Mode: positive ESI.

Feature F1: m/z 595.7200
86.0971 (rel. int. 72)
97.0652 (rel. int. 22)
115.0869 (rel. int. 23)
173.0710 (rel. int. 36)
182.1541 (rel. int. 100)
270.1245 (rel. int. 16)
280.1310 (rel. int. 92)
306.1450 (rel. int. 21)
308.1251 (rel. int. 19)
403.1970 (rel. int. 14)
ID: Small ions: 115.0869 C5H11N2O+, 97.0652 C6H9O+, 86.0971 C5H12N+. Possible markers: 86.0971 (leucine or isoleucine immonium). No confident formula. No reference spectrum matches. RT 12.0 min.

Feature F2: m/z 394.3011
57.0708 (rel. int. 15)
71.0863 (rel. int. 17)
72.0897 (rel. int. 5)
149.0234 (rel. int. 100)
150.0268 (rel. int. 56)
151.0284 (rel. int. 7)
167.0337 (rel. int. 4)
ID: Ion formula C22H42NaO4+; adduct and structure open. What was isolated is the M+1 isotope of that ion. RT 11.9 min.

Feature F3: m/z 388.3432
57.0708 (rel. int. 22) [C4H9+ (piece *CCCC)]
71.0864 (rel. int. 30) [C5H11+]
74.0972 (rel. int. 12)
101.0603 (rel. int. 43) [C5H9O2+]
104.0713 (rel. int. 7)
111.0445 (rel. int. 42) [C6H7O2+]
122.0816 (rel. int. 8)
129.0549 (rel. int. 100) [C6H9O3+]
147.0271 (rel. int. 9)
147.0653 (rel. int. 86) [C6H11O4+]
ID: Likely Di(2-ethylhexyl) adipate, CCCCC(CC)COC(=O)CCCCC(=O)OCC(CC)CCCC (C22H42O4, [M+NH4]+). Confidence 0.76. RT 12.0 min.
Possible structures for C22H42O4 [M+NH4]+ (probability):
- 76% Di(2-ethylhexyl) adipate, CCCCC(CC)COC(=O)CCCCC(=O)OCC(CC)CCCC
- 24% none of these

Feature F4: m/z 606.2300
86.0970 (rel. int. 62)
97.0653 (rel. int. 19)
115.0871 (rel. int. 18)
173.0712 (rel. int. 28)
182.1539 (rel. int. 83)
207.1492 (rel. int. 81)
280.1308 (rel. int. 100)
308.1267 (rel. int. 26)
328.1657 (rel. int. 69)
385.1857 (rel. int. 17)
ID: Small ions: 115.0871 C5H11N2O+, 97.0653 C6H9O+, 86.0970 C5H12N+. Possible markers: 86.0970 (leucine or isoleucine immonium). No confident formula. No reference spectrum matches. RT 12.0 min.

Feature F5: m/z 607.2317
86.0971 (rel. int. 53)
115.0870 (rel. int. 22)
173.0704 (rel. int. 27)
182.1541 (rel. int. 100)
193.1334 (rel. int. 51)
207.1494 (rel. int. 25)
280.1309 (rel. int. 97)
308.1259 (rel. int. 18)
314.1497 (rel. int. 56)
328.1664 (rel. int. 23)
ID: Small ions: 115.0870 C5H11N2O+, 86.0971 C5H12N+. Possible markers: 86.0971 (leucine or isoleucine immonium). No confident formula. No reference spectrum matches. RT 11.8 min.

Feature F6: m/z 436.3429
57.0707 (rel. int. 11) [C4H9+]
71.0863 (rel. int. 16) [C5H11+]
149.0234 (rel. int. 100) [C8H5O3+]
150.0267 (rel. int. 12)
167.0341 (rel. int. 5) [C8H7O4+]
357.2603 (rel. int. 9)
394.2997 (rel. int. 8)
ID: Likely formula C26H42O4 ([M+NH4]+, ion C26H46NO4+). Confidence 0.90. RT 12.0 min.
Possible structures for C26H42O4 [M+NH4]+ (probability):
- 11% Dinonyl phthalate, CCCCCCCCCOC(=O)c1ccccc1C(=O)OCCCCCCCCC
- 5% Octyl decyl phthalate, CCCCCCCCCCOC(=O)c1ccccc1C(=O)OCCCCCCCC
- 4% 1-O-heptyl 2-O-undecyl benzene-1,2-dicarboxylate, CCCCCCCCCCCOC(=O)c1ccccc1C(=O)OCCCCCCC
- 3% bis(2-ethylheptyl) benzene-1,2-dicarboxylate, CCCCCC(CC)COC(=O)c1ccccc1C(=O)OCC(CC)CCCCC
- 77% none of these

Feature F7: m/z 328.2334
57.0708 (rel. int. 11) [C4H9+]
71.0864 (rel. int. 13) [C5H11+]
74.0972 (rel. int. 46)
83.0864 (rel. int. 3)
85.1017 (rel. int. 8) [C6H13+]
89.0604 (rel. int. 33) [C4H9O2+]
98.9847 (rel. int. 100)
116.9950 (rel. int. 5)
133.0859 (rel. int. 14) [C6H13O3+]
171.0140 (rel. int. 4)
ID: Ion formula probably C14H34NO7+. Confidence 0.64. RT 12.0 min.

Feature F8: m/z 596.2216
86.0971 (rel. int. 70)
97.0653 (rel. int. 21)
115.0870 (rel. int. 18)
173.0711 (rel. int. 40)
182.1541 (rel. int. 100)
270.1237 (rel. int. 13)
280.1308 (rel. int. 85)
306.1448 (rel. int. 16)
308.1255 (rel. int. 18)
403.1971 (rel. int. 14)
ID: Small ions: 115.0870 C5H11N2O+, 97.0653 C6H9O+, 86.0971 C5H12N+. Possible markers: 86.0971 (leucine or isoleucine immonium). No confident formula. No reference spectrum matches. RT 11.9 min.

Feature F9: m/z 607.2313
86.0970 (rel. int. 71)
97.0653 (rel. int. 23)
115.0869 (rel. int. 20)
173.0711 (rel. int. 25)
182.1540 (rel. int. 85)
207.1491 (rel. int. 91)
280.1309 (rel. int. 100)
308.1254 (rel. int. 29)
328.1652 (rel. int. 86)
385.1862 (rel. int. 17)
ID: Small ions: 115.0869 C5H11N2O+, 97.0653 C6H9O+, 86.0970 C5H12N+. Possible markers: 86.0970 (leucine or isoleucine immonium). No confident formula. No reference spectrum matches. RT 12.0 min.

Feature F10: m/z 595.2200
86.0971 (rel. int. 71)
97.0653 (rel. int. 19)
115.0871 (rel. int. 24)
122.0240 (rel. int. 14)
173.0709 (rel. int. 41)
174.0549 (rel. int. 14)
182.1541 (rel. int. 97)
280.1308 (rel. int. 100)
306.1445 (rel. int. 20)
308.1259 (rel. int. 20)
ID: Small ions: 115.0871 C5H11N2O+, 97.0653 C6H9O+, 86.0971 C5H12N+. Possible markers: 86.0971 (leucine or isoleucine immonium). No confident formula. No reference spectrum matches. RT 12.0 min.

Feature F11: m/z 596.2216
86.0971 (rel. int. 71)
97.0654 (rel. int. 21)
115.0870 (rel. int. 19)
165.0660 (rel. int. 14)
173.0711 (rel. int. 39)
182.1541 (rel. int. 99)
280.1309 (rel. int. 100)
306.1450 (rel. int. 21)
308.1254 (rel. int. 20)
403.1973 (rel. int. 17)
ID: Small ions: 115.0870 C5H11N2O+, 97.0654 C6H9O+, 86.0971 C5H12N+. Possible markers: 86.0971 (leucine or isoleucine immonium). No confident formula. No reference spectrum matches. RT 12.0 min.

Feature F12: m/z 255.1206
57.0707 (rel. int. 21) [C4H9+]
89.0603 (rel. int. 45) [C4H9O2+]
107.0860 (rel. int. 13) [C8H11+]
133.0862 (rel. int. 20) [C6H13O3+]
153.0908 (rel. int. 43) [C9H13O2+]
182.0961 (rel. int. 14)
209.1539 (rel. int. 55)
212.1442 (rel. int. 23)
213.0732 (rel. int. 100) [C8H14NaO5+]
255.1193 (rel. int. 25) [C11H20NaO5+ (precursor)]
ID: Ion formula probably C11H20NaO5+. This spectrum alone may not be enough to confirm it. Confidence 0.74. RT 11.9 min.

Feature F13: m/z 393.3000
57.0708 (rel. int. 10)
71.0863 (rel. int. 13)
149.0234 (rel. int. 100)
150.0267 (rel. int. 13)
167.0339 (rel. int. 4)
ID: Ion formula C22H42NaO4+; adduct and structure open. RT 11.9 min.

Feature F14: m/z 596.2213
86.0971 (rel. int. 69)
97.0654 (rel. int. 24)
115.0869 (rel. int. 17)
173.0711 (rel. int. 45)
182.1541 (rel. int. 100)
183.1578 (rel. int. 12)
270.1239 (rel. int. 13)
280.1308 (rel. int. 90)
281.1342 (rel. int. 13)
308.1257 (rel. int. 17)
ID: Small ions: 115.0869 C5H11N2O+, 97.0654 C6H9O+, 86.0971 C5H12N+. Possible markers: 86.0971 (leucine or isoleucine immonium). No confident formula. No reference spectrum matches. RT 11.9 min.

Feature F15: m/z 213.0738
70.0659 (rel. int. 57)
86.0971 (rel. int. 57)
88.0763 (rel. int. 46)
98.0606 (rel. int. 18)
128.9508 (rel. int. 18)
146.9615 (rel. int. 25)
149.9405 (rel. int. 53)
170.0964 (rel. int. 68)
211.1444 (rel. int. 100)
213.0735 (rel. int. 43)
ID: Small ions: 70.0659 C4H8N+. Possible markers: 70.0659 (proline immonium). No confident formula. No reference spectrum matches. RT 11.8 min.

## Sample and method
Sample origin: Theonella swinhoei
Mass spectrometer: Q Exactive
Run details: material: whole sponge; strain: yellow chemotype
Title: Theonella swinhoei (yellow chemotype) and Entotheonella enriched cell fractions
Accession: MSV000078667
